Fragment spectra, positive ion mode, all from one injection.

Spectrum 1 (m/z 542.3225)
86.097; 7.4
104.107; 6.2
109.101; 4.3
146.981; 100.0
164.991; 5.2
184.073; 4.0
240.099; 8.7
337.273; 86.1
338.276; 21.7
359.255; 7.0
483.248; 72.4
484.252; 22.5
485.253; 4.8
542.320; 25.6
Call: Losses from the precursor: C3H9N to 483.248. Peaks explained: 483.248 C23H41NaO7P+, 146.981 C2H5NaO4P+. Ion C26H50NNaO7P+, likely [M+Na]+ of C26H50NO7P; structure open. Retention 6.7 min.

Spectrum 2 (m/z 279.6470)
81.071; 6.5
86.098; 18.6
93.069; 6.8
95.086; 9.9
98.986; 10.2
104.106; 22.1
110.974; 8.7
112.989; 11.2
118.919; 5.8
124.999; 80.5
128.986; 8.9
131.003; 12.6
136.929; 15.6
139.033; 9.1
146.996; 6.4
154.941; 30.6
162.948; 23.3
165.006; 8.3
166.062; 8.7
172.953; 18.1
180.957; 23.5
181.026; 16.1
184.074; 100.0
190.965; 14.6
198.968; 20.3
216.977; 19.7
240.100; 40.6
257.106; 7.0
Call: Likely inorganic or metal-containing ion. A better scan would help confirm this. Retention 6.7 min.

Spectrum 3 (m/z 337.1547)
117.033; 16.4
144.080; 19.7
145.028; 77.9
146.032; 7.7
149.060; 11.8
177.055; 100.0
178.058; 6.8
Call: Likely COc1cc(C=CC(=O)NCCc2c[nH]c3ccccc23)ccc1O (C20H20N2O3, [M+H]+). Retention 5.2 min.
Chance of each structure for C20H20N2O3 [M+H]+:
COc1cc(C=CC(=O)NCCc2c[nH]c3ccccc23)ccc1O (0.75)
other (0.25)

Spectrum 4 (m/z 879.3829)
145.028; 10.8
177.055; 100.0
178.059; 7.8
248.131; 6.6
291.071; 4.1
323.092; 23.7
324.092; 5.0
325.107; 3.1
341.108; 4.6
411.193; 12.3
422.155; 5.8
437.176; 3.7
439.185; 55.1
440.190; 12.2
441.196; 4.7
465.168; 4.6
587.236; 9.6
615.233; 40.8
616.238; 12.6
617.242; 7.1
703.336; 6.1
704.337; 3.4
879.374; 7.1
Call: Ion C48H55N4O12+, likely [M+H]+ of C48H54N4O12; structure open. Retention 4.9 min.

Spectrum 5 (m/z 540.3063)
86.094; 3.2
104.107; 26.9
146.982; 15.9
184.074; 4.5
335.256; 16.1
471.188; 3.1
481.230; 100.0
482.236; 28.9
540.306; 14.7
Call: Losses from the precursor: C3H9N to 481.230. Fragment formulas: 481.230 C23H39NaO7P+, 146.982 C2H5NaO4P+, 104.107 C5H14NO+. Ion C26H48NNaO7P+, likely [M+Na]+ of C26H48NO7P; structure open. Retention 6.5 min.

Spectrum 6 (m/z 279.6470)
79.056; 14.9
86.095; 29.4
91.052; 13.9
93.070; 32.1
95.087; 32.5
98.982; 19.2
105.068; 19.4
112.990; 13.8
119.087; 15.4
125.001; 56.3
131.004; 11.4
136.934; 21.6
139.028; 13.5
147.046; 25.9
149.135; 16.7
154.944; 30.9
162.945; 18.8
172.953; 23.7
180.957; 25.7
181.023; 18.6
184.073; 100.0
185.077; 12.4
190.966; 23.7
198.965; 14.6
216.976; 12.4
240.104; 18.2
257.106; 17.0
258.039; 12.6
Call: Likely inorganic or metal-containing ion. A better scan would help confirm this. Retention 6.7 min.

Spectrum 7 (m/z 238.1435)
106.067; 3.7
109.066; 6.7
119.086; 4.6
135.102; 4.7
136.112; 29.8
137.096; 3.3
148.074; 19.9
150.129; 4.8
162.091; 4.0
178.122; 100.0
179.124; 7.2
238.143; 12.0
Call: Losses from the precursor: C2H4O2 to 178.122. Ion C13H20NO3+, likely [M+H]+ of C13H19NO3; structure open. Retention 5.4 min.

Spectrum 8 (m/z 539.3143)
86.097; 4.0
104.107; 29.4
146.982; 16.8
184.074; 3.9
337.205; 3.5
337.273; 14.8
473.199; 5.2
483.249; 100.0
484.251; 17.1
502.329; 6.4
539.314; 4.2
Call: Losses from the precursor: C4H8 to 483.249. By mass alone: 104.107 C5H14NO+. Often a marker: 104.107 (choline); isomers are possible. No formula scored well. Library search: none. Retention 6.8 min.

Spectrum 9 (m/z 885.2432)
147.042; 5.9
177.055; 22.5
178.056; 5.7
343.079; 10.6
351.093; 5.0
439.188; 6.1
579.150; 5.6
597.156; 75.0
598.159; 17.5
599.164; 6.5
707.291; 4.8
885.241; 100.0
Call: [M+Na]+ of C40H46O21; a weak lead is COc1cc(C=CC(=O)OCC2OC(COC(C)=O)(OC3OC(COC(C)=O)C(OC(C)=O)C(O)C3OC(C)=O)C(OC(=O)C=Cc3ccc(O)c(OC)c3)C2O)ccc1O or something close to it. Retention 5.6 min.
Chance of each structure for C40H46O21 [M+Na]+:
COc1cc(C=CC(=O)OCC2OC(COC(C)=O)(OC3OC(COC(C)=O)C(OC(C)=O)C(O)C3OC(C)=O)C(OC(=O)C=Cc3ccc(O)c(OC)c3)C2O)ccc1O (0.65)
COc1cc(C=CC(=O)OCC2OC(COC(C)=O)(OC3OC(COC(C)=O)C(OC(C)=O)C(OC(C)=O)C3O)C(OC(=O)C=Cc3ccc(O)c(OC)c3)C2O)ccc1O (0.13)
COc1cc(C=CC(=O)OCC2OC(COC(C)=O)(OC3OC(COC(C)=O)C(O)C(OC(C)=O)C3OC(C)=O)C(OC(=O)C=Cc3ccc(O)c(OC)c3)C2O)ccc1O (0.13)
COc1cc(C=CC(=O)OCC2OC(CO)(OC3OC(COC(C)=O)C(OC(C)=O)C(OC(C)=O)C3OC(C)=O)C(OC(=O)C=Cc3ccc(O)c(OC)c3)C2O)ccc1O (0.04)
other (0.05)

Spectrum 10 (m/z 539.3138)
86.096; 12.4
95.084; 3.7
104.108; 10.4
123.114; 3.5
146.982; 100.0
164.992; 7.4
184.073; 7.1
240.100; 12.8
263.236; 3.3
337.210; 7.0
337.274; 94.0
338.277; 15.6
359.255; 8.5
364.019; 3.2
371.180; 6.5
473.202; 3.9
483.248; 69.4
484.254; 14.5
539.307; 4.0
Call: Losses from the precursor: C4H8 to 483.248. By mass alone: 104.108 C5H14NO+, 86.096 C5H12N+. No formula scored well. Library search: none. Retention 6.7 min.

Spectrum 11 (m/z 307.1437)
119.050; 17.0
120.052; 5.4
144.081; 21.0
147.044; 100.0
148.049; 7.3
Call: [M+H]+ of C19H18N2O2; best candidate, uncertain: O=C(C=Cc1ccc(O)cc1)NCCc1c[nH]c2ccccc12. Retention 5.1 min.
Chance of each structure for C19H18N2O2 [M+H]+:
O=C(C=Cc1ccc(O)cc1)NCCc1c[nH]c2ccccc12 (0.57)
O=C(C=Cc1ccc(O)cc1)NCCc1cc2ccccc2[nH]1 (0.03)
other (0.40)

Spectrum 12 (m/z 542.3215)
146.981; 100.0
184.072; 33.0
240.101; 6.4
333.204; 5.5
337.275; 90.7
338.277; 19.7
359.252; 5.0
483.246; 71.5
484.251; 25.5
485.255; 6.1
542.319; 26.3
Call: Losses from the precursor: C3H9N to 483.246. Main product ions: 483.246 C23H41NaO7P+, 337.275 C21H37O3+, 240.101 C15H14NO2+, 146.981 C2H5NaO4P+. Ion C26H50NNaO7P+, likely [M+Na]+ of C26H50NO7P; structure open. Class: Glycerophospholipids. Retention 6.7 min.

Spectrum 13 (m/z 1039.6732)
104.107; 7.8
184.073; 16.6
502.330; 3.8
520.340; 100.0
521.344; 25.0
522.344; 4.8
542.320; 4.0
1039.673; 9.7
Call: Ion formula probably C52H101N2O14P2+. Some main peaks are unassigned, so the spectrum may be mixed. Retention 6.8 min.

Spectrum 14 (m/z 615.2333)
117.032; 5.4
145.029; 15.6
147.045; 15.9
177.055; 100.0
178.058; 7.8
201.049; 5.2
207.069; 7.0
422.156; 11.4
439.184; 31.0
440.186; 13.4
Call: Peaks explained: 439.184 C24H27N2O6+, 177.055 C10H9O3+, 147.045 C9H7O2+. Ion formula probably C34H35N2O9+. Retention 5.1 min.

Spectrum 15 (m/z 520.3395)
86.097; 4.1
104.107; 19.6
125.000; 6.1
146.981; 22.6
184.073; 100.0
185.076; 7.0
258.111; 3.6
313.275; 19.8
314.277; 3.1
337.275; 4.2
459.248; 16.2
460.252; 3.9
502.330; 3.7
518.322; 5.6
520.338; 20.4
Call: A weak lead: LPC 18:2, C26H50NO7P, [M+H]+. Retention 6.9 min.

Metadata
Source given for the study: food metagenome
Acquired on: maXis
Extract: ethanol
Material: food and beverage
Method: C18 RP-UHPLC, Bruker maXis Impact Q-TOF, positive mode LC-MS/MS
Data set: Global Foodomics dataset 3500
Keywords: food
